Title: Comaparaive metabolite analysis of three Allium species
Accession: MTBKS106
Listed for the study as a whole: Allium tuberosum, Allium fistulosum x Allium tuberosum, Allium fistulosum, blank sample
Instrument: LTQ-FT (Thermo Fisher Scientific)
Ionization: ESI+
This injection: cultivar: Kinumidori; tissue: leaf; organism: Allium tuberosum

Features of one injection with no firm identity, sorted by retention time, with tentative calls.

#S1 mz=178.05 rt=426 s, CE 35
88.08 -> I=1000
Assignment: Ion formula probably C6H12NO3S+. A better scan would help confirm this.

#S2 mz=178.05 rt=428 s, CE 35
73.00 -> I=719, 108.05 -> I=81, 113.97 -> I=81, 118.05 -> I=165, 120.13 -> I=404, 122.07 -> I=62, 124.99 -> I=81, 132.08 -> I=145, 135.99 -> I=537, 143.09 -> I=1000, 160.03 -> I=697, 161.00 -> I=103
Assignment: Ion formula probably C6H12NO3S+. A better scan would help confirm this.

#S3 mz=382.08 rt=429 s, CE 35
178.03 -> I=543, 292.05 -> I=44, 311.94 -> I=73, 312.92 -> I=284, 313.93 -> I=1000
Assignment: Reads as inorganic or metal-containing ion. Estimated probability 0.65.

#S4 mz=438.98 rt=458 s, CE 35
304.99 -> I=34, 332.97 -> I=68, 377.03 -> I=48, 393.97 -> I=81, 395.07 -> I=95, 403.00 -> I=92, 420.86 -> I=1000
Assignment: Reads as inorganic or metal-containing ion. Estimated probability 0.80.

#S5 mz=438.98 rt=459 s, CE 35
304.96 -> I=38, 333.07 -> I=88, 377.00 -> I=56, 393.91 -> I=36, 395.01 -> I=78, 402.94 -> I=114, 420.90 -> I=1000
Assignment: Reads as inorganic or metal-containing ion. A better scan would help confirm this. Estimated probability 0.78.

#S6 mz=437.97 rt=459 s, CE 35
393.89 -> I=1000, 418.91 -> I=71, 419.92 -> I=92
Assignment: Reads as inorganic or metal-containing ion. Estimated probability 0.65.

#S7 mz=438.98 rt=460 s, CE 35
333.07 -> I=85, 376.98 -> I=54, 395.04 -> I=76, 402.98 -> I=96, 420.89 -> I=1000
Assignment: Reads as inorganic or metal-containing ion. Estimated probability 0.80.

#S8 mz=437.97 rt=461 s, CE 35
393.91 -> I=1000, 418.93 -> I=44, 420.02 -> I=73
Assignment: Reads as inorganic or metal-containing ion. A better scan would help confirm this. Estimated probability 0.78.

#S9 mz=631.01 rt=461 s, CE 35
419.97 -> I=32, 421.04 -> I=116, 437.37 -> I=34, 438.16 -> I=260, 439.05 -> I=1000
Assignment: Reads as inorganic or metal-containing ion. A better scan would help confirm this. Estimated probability 0.78.

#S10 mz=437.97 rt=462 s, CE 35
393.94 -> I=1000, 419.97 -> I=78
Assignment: Reads as inorganic or metal-containing ion. Estimated probability 0.65.

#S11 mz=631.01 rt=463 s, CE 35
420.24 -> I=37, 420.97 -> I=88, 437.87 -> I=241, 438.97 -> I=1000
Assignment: Reads as inorganic or metal-containing ion. Estimated probability 0.65.

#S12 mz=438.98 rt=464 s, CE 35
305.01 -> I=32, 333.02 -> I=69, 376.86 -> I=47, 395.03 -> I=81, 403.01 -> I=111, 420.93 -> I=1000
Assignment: Reads as inorganic or metal-containing ion. A better scan would help confirm this. Estimated probability 0.78.

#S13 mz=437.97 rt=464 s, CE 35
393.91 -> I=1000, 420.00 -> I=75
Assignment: Reads as inorganic or metal-containing ion. A better scan would help confirm this. Estimated probability 0.78.

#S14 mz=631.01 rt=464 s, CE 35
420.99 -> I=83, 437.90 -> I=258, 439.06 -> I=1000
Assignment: Reads as inorganic or metal-containing ion. A better scan would help confirm this. Estimated probability 0.78.

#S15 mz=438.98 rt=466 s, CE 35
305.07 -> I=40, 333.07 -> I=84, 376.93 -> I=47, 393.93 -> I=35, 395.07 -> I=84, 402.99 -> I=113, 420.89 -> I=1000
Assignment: Reads as inorganic or metal-containing ion. Estimated probability 0.80.

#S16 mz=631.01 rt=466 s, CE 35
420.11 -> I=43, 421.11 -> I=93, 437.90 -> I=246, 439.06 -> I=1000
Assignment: Reads as inorganic or metal-containing ion. A better scan would help confirm this. Estimated probability 0.78.

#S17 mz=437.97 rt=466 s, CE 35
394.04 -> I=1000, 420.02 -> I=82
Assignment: Reads as inorganic or metal-containing ion. A better scan would help confirm this. Estimated probability 0.78.

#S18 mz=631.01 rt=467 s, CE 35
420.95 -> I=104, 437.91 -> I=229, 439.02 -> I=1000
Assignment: Reads as inorganic or metal-containing ion. A better scan would help confirm this. Estimated probability 0.78.

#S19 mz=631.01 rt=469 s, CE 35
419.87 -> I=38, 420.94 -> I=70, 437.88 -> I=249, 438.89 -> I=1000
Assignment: Reads as inorganic or metal-containing ion. Estimated probability 0.65.

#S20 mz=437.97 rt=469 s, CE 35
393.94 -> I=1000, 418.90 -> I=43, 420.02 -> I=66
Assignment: Reads as inorganic or metal-containing ion. A better scan would help confirm this. Estimated probability 0.78.

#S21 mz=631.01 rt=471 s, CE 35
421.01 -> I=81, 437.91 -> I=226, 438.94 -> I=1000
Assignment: Reads as inorganic or metal-containing ion. Estimated probability 0.80.

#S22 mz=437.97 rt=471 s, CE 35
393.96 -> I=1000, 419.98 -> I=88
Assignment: Reads as inorganic or metal-containing ion. Estimated probability 0.65.

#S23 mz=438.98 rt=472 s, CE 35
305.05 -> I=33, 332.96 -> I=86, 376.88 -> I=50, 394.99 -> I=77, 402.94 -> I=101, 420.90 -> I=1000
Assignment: Reads as inorganic or metal-containing ion. Estimated probability 0.80.

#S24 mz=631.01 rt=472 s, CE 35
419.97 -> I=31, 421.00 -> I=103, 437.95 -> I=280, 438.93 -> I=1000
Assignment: Reads as inorganic or metal-containing ion. Estimated probability 0.65.

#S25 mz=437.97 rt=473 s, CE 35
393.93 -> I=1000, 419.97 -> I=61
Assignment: Reads as inorganic or metal-containing ion. A better scan would help confirm this. Estimated probability 0.78.
